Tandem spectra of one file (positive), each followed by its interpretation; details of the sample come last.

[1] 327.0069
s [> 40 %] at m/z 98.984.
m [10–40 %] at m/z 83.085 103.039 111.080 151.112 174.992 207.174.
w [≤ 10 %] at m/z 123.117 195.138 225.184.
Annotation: Ion formula C9H19Cl3O4P+; adduct and structure open. Class: Organic phosphoric acids and derivatives. This scan alone may not settle the call. Estimated probability 0.96. tR 1053 s.
Fragment ions: 83.085 = C6H11+ | 111.080 = C7H11O+ | 123.117 = C9H15+

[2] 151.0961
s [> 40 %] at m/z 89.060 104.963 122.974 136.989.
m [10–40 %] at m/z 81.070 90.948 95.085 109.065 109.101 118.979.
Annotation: Ion C6H15O4+, likely [M+H]+ of C6H14O4; structure open. Much of the strong signal is not assigned to this ion. tR 1047 s.

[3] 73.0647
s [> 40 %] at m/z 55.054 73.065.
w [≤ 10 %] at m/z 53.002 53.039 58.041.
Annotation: Ion C4H9O+, likely [M+H]+ of C4H8O; structure open. Estimated probability 0.95. tR 1042 s.
Possible structures for C4H8O [M+H]+ (probability): Butanone, CCC(C)=O, p=0.47 | 2-methylpropanal, CC(C)C=O, p=0.11 | none of these, p=0.42
Fragment ions: 55.054 = C4H7+ loss of H2O | 73.065 = C4H9O+ precursor

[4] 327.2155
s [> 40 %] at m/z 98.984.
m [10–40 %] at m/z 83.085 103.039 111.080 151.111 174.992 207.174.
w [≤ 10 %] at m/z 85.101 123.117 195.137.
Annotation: Best ion formula, uncertain: C18H31O5+. The call may need more than this one scan. Much of the strong signal is not assigned to this ion. tR 1052 s.

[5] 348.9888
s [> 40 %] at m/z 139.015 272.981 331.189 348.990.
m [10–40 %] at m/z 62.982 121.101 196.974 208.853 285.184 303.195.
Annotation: Best ion formula, uncertain: C9H18Cl3NaO4P+. This scan alone may not settle the call. tR 1045 s.

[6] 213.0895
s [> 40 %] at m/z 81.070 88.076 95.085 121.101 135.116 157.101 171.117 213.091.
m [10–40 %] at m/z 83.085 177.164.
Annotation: By mass alone: 157.101 C12H13+, 135.116 C10H15+, 121.101 C9H13+, 95.085 C7H11+, 88.076 C4H10NO+, 83.085 C6H11+, 81.070 C6H9+. Formula candidates: C9H14ClN4+ (56% of fragment height). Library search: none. tR 1049 s.

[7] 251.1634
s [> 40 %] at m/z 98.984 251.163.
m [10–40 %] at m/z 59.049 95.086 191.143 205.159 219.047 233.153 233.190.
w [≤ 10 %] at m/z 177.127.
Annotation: Ion C15H23O3+, likely [M+H]+ of C15H22O3; structure open. tR 1040 s.

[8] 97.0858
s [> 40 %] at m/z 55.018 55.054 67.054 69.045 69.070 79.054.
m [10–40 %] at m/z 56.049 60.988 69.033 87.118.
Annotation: No confident formula. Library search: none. tR 1050 s.

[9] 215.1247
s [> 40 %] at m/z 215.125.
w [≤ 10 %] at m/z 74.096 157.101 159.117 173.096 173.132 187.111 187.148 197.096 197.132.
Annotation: By mass alone: 74.096 C4H12N+. No confident formula. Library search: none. tR 1032 s.

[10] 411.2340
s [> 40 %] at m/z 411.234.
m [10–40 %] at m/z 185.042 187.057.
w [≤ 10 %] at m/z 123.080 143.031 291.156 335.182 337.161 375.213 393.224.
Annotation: Best ion formula, uncertain: C20H36NaO7+. Estimated probability 0.66. tR 1046 s.
Fragment ions: 143.031 = C4H8NaO4+ | 185.042 = C6H10NaO5+ | 187.057 = C6H12NaO5+ | 337.161 = C16H26NaO6+ loss of C4H10O | 393.224 = C20H34NaO6+ loss of H2O | 411.234 = C20H36NaO7+ precursor

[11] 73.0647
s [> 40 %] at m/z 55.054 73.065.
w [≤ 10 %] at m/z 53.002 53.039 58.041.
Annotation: Ion C4H9O+, likely [M+H]+ of C4H8O; structure open. Class: Organooxygen compounds. Estimated probability 0.95. tR 1053 s.
Possible structures for C4H8O [M+H]+ (probability): Butanone, CCC(C)=O, p=0.47 | 2-methylpropanal, CC(C)C=O, p=0.11 | none of these, p=0.42
Fragment ions: 55.054 = C4H7+ loss of H2O | 73.065 = C4H9O+ precursor

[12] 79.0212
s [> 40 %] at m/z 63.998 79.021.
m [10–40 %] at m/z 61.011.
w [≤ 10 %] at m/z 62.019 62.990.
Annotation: C2H6OS, seen as [M+H]+; assigned to Dimethyl sulfoxide, C[S+](C)[O-]. Estimated probability 0.90. tR 1045 s.
Possible structures for C2H6OS [M+H]+ (probability): Dimethyl sulfoxide, C[S+](C)[O-], p=0.90 | none of these, p=0.10
Fragment ions: 61.011 = C2H5S+ loss of H2O | 62.990 = CH3OS+ loss of CH4 | 79.021 = C2H7OS+ precursor

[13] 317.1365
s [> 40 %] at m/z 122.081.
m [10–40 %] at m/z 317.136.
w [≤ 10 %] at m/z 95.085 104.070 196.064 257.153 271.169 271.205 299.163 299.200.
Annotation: Best ion formula, uncertain: C18H21O5+. The call may need more than this one scan. Much of the strong signal is not assigned to this ion. tR 1031 s.

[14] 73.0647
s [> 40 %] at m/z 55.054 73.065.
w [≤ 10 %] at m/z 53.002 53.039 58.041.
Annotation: Ion C4H9O+, likely [M+H]+ of C4H8O; structure open. Class: Organooxygen compounds. Estimated probability 0.95. tR 1031 s.
Possible structures for C4H8O [M+H]+ (probability): Butanone, CCC(C)=O, p=0.47 | 2-methylpropanal, CC(C)C=O, p=0.11 | none of these, p=0.42
Fragment ions: 55.054 = C4H7+ loss of H2O | 73.065 = C4H9O+ precursor

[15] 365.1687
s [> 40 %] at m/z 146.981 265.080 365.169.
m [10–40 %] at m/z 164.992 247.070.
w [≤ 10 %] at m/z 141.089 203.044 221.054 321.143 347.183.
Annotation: [M+Na]+ of C14H31O7P, probably bis(2-butoxyethyl) 2-hydroxyethyl phosphate, CCCCOCCOP(=O)(OCCO)OCCOCCCC. Estimated probability 0.73. tR 1037 s.
Possible structures for C14H31O7P [M+Na]+ (probability): bis(2-butoxyethyl) 2-hydroxyethyl phosphate, CCCCOCCOP(=O)(OCCO)OCCOCCCC, p=0.73 | none of these, p=0.27
Fragment ions: 141.089 = C6H14NaO2+ | 146.981 = C2H5NaO4P+ | 164.992 = C2H7NaO5P+ | 203.044 = C6H13NaO4P+ loss of C8H18O3 | 221.054 = C6H15NaO5P+ loss of C8H16O2 | 247.070 = C8H17NaO5P+ loss of C6H14O2 | 265.080 = C8H19NaO6P+ loss of C6H12O | 321.143 = C12H27NaO6P+ loss of C2H4O | 365.169 = C14H31NaO7P+ precursor

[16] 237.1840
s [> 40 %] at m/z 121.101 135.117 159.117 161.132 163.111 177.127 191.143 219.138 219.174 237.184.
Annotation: Ion C15H25O2+, likely [M+H]+ of C15H24O2; structure open. Estimated probability 0.75. tR 1029 s.
Fragment ions: 121.101 = C9H13+ loss of C6H12O2 | 135.117 = C10H15+ loss of C5H10O2 | 159.117 = C12H15+ loss of C3H10O2 | 161.132 = C12H17+ loss of C3H8O2 | 163.111 = C11H15O+ loss of C4H10O | 177.127 = C12H17O+ loss of C3H8O | 191.143 = C13H19O+ loss of C2H6O | 219.174 = C15H23O+ loss of H2O | 237.184 = C15H25O2+ precursor

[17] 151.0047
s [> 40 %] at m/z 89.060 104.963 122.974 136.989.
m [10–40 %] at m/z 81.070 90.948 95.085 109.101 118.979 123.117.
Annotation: Likely inorganic or metal-containing ion. Estimated probability 0.80. tR 1052 s.

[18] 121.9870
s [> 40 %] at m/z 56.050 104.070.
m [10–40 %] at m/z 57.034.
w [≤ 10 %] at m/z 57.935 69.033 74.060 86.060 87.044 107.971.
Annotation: Likely inorganic or metal-containing ion. This scan alone may not settle the call. Estimated probability 0.76. tR 1039 s.

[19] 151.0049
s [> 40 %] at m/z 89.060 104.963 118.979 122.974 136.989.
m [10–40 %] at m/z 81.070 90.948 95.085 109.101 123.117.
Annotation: Likely inorganic or metal-containing ion. Estimated probability 0.80. tR 1029 s.

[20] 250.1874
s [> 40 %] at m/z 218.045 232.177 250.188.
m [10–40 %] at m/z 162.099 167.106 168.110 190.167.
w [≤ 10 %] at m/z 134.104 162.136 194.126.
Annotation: Neutral losses: H2O to 232.177, C2H4O2 to 190.167. No confident formula. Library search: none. tR 1044 s.

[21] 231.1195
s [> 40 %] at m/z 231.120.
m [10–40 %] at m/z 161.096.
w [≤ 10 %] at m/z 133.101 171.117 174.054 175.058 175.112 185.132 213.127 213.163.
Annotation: Neutral losses: C4H8 to 175.058. By mass alone: 171.117 C13H15+, 133.101 C10H13+. No confident formula. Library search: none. tR 1044 s.

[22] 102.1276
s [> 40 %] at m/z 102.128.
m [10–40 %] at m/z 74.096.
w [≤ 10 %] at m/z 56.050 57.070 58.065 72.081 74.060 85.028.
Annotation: Tentatively Triethylamine, CCN(CC)CC (C6H15N, [M+H]+). Estimated probability 0.55. tR 1038 s.
Possible structures for C6H15N [M+H]+ (probability): Triethylamine, CCN(CC)CC, p=0.55 | none of these, p=0.45
Fragment ions: 57.070 = C4H9+ loss of C2H7N | 58.065 = C3H8N+ loss of C3H8 | 72.081 = C4H10N+ loss of C2H6 | 74.096 = C4H12N+ loss of C2H4 | 102.128 = C6H16N+ precursor

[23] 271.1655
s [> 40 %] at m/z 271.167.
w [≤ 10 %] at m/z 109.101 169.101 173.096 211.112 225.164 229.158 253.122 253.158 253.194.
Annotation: Best ion formula, uncertain: C16H24NaO2+. Another ion of the same compound would help confirm this. Estimated probability 0.63. tR 1031 s.
Fragment ions: 109.101 = C8H13+ loss of C8H11NaO2 | 169.101 = C13H13+ loss of C3H11NaO2 | 173.096 = C12H13O+ loss of C4H11NaO | 229.158 = C16H21O+ loss of H3NaO | 271.167 = C16H24NaO2+ precursor

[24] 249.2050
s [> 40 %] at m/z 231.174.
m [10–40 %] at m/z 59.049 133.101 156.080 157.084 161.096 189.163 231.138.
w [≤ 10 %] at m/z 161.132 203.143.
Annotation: By mass alone: 59.049 C3H7O+. No confident formula. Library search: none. tR 1050 s.

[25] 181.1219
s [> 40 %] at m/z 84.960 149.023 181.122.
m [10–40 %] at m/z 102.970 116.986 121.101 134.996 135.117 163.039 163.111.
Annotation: Ion C11H17O2+, likely [M+H]+ of C11H16O2; structure open. Much of the strong signal is not assigned to this ion. tR 1049 s.

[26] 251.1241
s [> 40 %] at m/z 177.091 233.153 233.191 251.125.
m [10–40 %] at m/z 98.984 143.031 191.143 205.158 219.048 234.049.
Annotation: Best ion formula, uncertain: C12H20NaO4+. This scan alone may not settle the call. Estimated probability 0.78. tR 1033 s.
Fragment ions: 143.031 = C4H8NaO4+ loss of C8H12 | 177.091 = C11H13O2+ loss of CH7NaO2 | 251.125 = C12H20NaO4+ precursor

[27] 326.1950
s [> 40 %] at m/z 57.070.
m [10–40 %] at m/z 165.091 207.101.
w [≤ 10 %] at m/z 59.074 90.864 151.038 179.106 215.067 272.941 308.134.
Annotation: Ion C17H28NO5+, likely [M+NH4]+ of C17H24O5; structure open. Estimated probability 0.77. tR 1029 s.
Fragment ions: 57.070 = C4H9+ | 151.038 = C8H7O3+ loss of C9H21NO2 | 165.091 = C10H13O2+ loss of C7H15NO3 | 179.106 = C11H15O2+ loss of C6H13NO3 | 207.101 = C12H15O3+ loss of C5H13NO2

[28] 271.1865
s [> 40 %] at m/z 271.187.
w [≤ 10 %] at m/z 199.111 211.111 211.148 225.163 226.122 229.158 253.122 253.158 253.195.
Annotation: No confident formula. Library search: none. tR 1050 s.

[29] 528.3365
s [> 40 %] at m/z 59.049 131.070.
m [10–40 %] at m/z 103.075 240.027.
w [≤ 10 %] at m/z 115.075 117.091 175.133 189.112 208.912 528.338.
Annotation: Ion C24H50NO11+, likely [M+NH4]+ of C24H46O11; structure open. Estimated probability 0.88. tR 1038 s.
Fragment ions: 59.049 = C3H7O+ | 103.075 = C5H11O2+ | 117.091 = C6H13O2+ | 131.070 = C6H11O3+ | 528.338 = C24H50NO11+ precursor

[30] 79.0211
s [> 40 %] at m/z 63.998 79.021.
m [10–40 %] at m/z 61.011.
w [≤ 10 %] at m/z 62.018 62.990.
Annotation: C2H6OS, seen as [M+H]+; assigned to Dimethyl sulfoxide, C[S+](C)[O-]. Estimated probability 0.90. tR 1035 s.
Possible structures for C2H6OS [M+H]+ (probability): Dimethyl sulfoxide, C[S+](C)[O-], p=0.90 | none of these, p=0.10
Fragment ions: 61.011 = C2H5S+ loss of H2O | 79.021 = C2H7OS+ precursor

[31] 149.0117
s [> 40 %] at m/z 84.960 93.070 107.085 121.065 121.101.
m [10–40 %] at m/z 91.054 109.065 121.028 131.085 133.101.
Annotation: No confident formula. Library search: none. tR 1033 s.

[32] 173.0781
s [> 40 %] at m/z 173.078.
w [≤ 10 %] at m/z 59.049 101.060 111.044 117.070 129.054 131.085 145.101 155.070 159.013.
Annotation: Best ion formula, uncertain: C6H14NaO4+. Another ion of the same compound would help confirm this. tR 1052 s.

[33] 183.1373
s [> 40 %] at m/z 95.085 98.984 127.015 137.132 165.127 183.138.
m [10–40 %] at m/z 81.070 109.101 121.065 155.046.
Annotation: Ion C11H19O2+, likely [M+H]+ of C11H18O2; structure open. Estimated probability 0.81. tR 1041 s.
Possible structures for C11H18O2 [M+H]+ (probability): 6-(3-hexenyl)tetrahydro-2H-pyran-2-one, CCC=CCCC1CCCC(=O)O1, p=0.15 | 4-Hydroxy-4-methyl-7-decenoic acid gamma-lactone, CCC=CCCC1(C)CCC(=O)O1, p=0.06 | none of these, p=0.79
Fragment ions: 81.070 = C6H9+ loss of C5H10O2 | 95.085 = C7H11+ loss of C4H8O2 | 109.101 = C8H13+ loss of C3H6O2 | 121.065 = C8H9O+ loss of C3H10O | 137.132 = C10H17+ loss of CH2O2 | 165.127 = C11H17O+ loss of H2O | 183.138 = C11H19O2+ precursor

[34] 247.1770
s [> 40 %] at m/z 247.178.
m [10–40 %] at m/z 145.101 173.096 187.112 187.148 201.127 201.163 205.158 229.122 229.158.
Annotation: No confident formula. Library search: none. tR 1043 s.

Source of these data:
Mass spectrometer: Q Exactive HF
This injection: material: river surface water; method: LC-HRMS Q Exactive HF, positive mode; extract: solid-phase extraction (HLB disk), acetonitrile/water 10:90; setting: river, Luxembourg monitoring
Study: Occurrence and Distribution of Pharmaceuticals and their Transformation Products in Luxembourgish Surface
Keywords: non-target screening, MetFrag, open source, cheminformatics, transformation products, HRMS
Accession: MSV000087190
